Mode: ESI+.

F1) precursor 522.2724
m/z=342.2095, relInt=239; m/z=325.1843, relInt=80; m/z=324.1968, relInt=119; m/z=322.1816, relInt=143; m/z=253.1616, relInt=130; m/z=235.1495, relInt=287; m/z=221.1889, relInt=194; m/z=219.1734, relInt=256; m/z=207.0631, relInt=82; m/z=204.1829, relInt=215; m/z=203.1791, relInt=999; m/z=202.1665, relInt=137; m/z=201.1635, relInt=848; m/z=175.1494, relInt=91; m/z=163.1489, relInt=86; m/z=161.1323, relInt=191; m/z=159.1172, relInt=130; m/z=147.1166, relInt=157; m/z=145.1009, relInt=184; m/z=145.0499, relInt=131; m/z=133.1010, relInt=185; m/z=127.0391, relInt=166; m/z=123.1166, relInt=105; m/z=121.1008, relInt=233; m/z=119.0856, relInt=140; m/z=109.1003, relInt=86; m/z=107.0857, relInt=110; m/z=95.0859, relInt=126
Mass differences fit C6H12O6 to 342.2095. By mass alone: 161.1323 C12H17+, 147.1166 C11H15+, 145.1009 C11H13+, 133.1010 C10H13+, 127.0391 C6H7O3+, 123.1166 C9H15+, 121.1008 C9H13+, 119.0856 C9H11+, 107.0857 C8H11+, 95.0859 C7H11+. tR 3.2 min.

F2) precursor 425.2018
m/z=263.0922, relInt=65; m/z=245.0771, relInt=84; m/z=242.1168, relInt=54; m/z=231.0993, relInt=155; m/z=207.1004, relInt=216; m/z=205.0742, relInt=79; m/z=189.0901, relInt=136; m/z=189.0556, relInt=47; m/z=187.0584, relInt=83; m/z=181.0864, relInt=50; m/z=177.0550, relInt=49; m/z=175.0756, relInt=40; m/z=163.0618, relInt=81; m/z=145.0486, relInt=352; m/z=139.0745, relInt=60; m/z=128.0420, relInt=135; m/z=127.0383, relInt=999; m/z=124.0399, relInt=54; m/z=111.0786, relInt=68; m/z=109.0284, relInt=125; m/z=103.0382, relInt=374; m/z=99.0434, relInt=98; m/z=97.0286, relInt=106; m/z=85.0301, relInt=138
Ion C18H33O11+, likely [M+H]+ of C18H32O11; structure open. Likely class: Saccharolipids. Estimated probability 0.88. tR 3.3 min.
Peaks:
- 97.0286 C5H5O2+
- 99.0434 C5H7O2+
- 103.0382 C4H7O3+
- 109.0284 C6H5O2+
- 127.0383 C6H7O3+
- 139.0745 C8H11O2+
- 145.0486 C6H9O4+
- 175.0756 C11H11O2+
- 177.0550 C10H9O3+
- 181.0864 C10H13O3+
- 189.0901 C12H13O2+
- 207.1004 C12H15O3+

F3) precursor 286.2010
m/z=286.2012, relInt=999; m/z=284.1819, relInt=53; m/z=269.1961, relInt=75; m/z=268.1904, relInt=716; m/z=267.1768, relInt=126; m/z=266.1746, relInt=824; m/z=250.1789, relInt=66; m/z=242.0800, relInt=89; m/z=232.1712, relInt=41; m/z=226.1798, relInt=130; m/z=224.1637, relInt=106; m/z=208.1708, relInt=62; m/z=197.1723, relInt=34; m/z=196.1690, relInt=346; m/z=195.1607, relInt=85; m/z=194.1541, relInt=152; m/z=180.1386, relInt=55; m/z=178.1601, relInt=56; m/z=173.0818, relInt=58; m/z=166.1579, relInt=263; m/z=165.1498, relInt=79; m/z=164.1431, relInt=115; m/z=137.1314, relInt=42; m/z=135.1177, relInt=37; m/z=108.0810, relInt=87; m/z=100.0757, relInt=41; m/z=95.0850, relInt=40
Composition C15H28NO4+; not identified further. Estimated probability 0.99. tR 3.4 min.
Peaks:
- 95.0850 C7H11+ (loss of C8H17NO4)
- 100.0757 C5H10NO+ (loss of C10H18O3)
- 108.0810 C7H10N+ (loss of C8H18O4)
- 137.1314 C10H17+ (loss of C5H11NO4)
- 164.1431 C11H18N+ (loss of C4H10O4)
- 166.1579 C11H20N+ (loss of C4H8O4)
- 180.1386 C11H18NO+ (loss of C4H10O3)
- 194.1541 C12H20NO+ (loss of C3H8O3)
- 196.1690 C12H22NO+ (loss of C3H6O3)
- 224.1637 C13H22NO2+ (loss of C2H6O2)
- 226.1798 C13H24NO2+ (loss of C2H4O2)
- 250.1789 C15H24NO2+ (loss of 2 H2O)
- 268.1904 C15H26NO3+ (loss of H2O)
- 286.2012 C15H28NO4+ (precursor)

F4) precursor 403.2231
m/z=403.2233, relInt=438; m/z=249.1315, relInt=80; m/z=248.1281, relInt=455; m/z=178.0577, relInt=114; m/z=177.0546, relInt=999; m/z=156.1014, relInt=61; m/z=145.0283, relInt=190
Tentative composition C22H31N2O5+. Estimated probability 0.51. tR 3.5 min.
Peaks:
- 145.0283 C9H5O2+
- 156.1014 C8H14NO2+
- 177.0546 C10H9O3+
- 248.1281 C14H18NO3+ (loss of C8H13NO2)
- 403.2233 C22H31N2O5+ (precursor)

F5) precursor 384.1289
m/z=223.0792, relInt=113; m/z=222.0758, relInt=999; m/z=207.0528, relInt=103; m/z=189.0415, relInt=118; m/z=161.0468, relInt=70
Ion C17H22NO9+, likely [M+H]+ of C17H21NO9; structure open. Estimated probability 0.82. tR 3.7 min.
Peaks:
- 189.0415 C10H7NO3+•
- 207.0528 C10H9NO4+•
- 222.0758 C11H12NO4+ (loss of C6H10O5)

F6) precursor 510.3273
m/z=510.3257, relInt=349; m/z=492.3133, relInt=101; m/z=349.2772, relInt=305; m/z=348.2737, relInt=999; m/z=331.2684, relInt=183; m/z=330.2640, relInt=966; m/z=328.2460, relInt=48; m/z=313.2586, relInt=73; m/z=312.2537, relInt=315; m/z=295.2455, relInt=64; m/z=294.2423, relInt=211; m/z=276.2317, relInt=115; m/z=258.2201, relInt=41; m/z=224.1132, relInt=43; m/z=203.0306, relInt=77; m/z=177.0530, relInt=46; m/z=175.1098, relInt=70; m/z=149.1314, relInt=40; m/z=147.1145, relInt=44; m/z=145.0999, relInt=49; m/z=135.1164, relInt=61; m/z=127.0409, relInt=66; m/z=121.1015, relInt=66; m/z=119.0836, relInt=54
Ion C24H48NO10+, likely [M+H]+ of C24H47NO10; structure open. Estimated probability 0.84. tR 3.7 min.
Peaks:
- 121.1015 C9H13+
- 135.1164 C10H15+
- 149.1314 C11H17+
- 224.1132 C8H18NO6+
- 276.2317 C18H30NO+
- 312.2537 C18H34NO3+ (loss of C6H14O7)
- 330.2640 C18H36NO4+ (loss of C6H12O6)
- 348.2737 C18H38NO5+ (loss of C6H10O5)
- 510.3257 C24H48NO10+ (precursor)

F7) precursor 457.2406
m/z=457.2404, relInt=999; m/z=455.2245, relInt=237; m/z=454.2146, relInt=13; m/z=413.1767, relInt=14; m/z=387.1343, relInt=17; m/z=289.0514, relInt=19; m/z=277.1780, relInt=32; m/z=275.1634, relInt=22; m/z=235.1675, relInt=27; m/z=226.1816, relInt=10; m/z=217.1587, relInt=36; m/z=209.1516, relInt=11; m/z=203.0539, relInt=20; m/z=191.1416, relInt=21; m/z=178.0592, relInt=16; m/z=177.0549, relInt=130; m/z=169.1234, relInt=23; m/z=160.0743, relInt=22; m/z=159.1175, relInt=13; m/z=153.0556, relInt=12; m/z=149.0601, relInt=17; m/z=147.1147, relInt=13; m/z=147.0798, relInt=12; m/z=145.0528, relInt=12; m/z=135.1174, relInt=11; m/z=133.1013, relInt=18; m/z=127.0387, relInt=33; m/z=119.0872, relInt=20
Ion C21H38NaO9+, likely [M+Na]+ of C21H38O9; structure open. A better scan would help confirm this. Estimated probability 0.71. tR 3.8 min.
Peaks:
- 127.0387 C6H7O3+
- 133.1013 C10H13+
- 135.1174 C10H15+
- 147.0798 C10H11O+
- 149.0601 C9H9O2+
- 159.1175 C12H15+
- 177.0549 C10H9O3+
- 203.0539 C8H11O6+
- 209.1516 C11H22NaO2+
- 217.1587 C15H21O+
- 235.1675 C13H24NaO2+
- 277.1780 C15H26NaO3+ (loss of C6H12O6)
- 413.1767 C18H30NaO9+ (loss of C3H8)
- 457.2404 C21H38NaO9+ (precursor)

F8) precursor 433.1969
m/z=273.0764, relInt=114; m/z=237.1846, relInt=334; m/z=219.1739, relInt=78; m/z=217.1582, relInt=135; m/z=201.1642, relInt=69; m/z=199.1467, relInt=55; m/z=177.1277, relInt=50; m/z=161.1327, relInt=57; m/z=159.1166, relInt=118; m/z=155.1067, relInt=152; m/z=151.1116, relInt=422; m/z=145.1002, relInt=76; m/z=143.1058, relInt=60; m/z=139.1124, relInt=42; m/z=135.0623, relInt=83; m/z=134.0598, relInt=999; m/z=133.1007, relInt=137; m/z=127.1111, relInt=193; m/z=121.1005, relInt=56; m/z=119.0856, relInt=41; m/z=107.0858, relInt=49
Ranked ion formulas (unconfirmed): C22H29N2O7+ 0.54. If right, neutral C22H28N2O7, [M+H]+. Under C22H29N2O7+: main product ions: 237.1846 C15H25O2+, 219.1739 C15H23O+, 217.1582 C15H21O+, 201.1642 C15H21+, 177.1277 C12H17O+, 161.1327 C12H17+, 159.1166 C12H15+, 155.1067 C9H15O2+, 151.1116 C10H15O+, 145.1002 C11H13+, 143.1058 C8H15O2+, 139.1124 C9H15O+, 134.0598 C8H8NO+, 133.1007 C10H13+, 127.1111 C8H15O+, 121.1005 C9H13+, 119.0856 C9H11+, 107.0858 C8H11+. tR 3.9 min.

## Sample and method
Source given for the study: food metagenome
Acquired on: maXis
Preparation in this study: Standard ethanol extraction; C18 reversed-phase UHPLC; Bruker maXis Impact QTOF, positive polarity data-dependent LC-MS/MS.
Sample metadata: method: dilution 1x; extract: ethanol
Project: GFOP - Food - Plate16 fruit/veg
MassIVE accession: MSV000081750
